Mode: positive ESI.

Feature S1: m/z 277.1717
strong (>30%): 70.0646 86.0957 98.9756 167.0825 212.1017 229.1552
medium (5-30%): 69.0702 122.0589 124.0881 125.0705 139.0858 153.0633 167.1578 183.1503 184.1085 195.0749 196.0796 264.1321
Fragments with one fitting formula: 86.0957 C5H12N+, 70.0646 C4H8N+, 69.0702 C5H9+. Often a marker: 86.0957 (leucine or isoleucine immonium), 70.0646 (proline immonium); isomers are possible. RT = 173 s

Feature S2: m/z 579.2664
strong (>30%): 155.0826 205.0966 [C11H13N2O2+] 233.0923 [C12H13N2O3+] 235.1083 253.1197 [C15H15N3O+•] 263.1036 281.1139 380.1607 [C23H24O5+•] 495.2240 [C26H31N4O6+] 525.2379
medium (5-30%): 245.1250 255.1161 [C20H15+] 263.1396 381.1664 [C21H23N3O4+•] 398.1745 [C26H24NO3+] 410.1709 [C24H26O6+•] 428.1830 429.1813 [C26H25N2O4+]
Likely formula C27H38N4O10 ([M+H]+, ion C27H39N4O10+). RT = 168 s.
Chance of each structure for C27H38N4O10 [M+H]+: O=C(CNCC(=O)N1CCCC1C(=O)NC(Cc1ccccc1)C(=O)N1CCCC1C(=O)O)C(O)C(O)C(O)CO (in silico): 17%; not listed: 83%

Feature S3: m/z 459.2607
strong (>30%): 169.1335 [C9H17N2O+] 263.1397 360.1918 [C19H26N3O4+]
medium (5-30%): 70.0644 [C4H8N+] 72.0799 [C4H10N+] 98.0601 [C5H8NO+] 126.0554 [C6H8NO2+] 195.1133 [C10H15N2O2+] 197.1284 [C10H17N2O2+] 217.1328 [C13H17N2O+] 229.1539 [C11H21N2O3+] 264.1426 312.1920 [C15H26N3O4+] 361.1963 459.2621 [precursor]
weak (<5%): 245.1298 306.1438 344.1620
Likely formula C24H34N4O5 ([M+H]+, ion C24H35N4O5+). Likely class: Polypeptides. RT = 173 s.
Chance of each structure for C24H34N4O5 [M+H]+: CC(C)C(N)C(=O)N1CCCC1C(=O)N1CCCC1C(=O)NC(Cc1ccccc1)C(=O)O (in silico): 22%; not listed: 78%

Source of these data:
Organism or sample type: Pseudomonas aeruginosa
Mass spectrometer: impact
Sample metadata: medium: LB; time: 72 h; strain: PAO1; setting: static 24-well plate, 37 C
Dataset: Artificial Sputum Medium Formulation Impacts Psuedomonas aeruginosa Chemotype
